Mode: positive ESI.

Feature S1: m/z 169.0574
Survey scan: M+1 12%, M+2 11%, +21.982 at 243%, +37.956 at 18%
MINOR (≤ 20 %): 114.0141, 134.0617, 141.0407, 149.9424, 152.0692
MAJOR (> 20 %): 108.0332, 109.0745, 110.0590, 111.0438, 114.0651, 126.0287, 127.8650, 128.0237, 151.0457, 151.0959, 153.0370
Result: Ion formula probably C5H10N2NaO3+. This spectrum alone may not be enough to confirm it. Eluted at 1.2 min. Energy setting: 11.

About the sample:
Organism: Homo sapiens
Instrument: Agilent 6550 QTOF
Sample: clinical group: unexplained infertility; material: follicular fluid; method: RPLC positive mode; sample source: Follicular fluid; fertility status: UI
Data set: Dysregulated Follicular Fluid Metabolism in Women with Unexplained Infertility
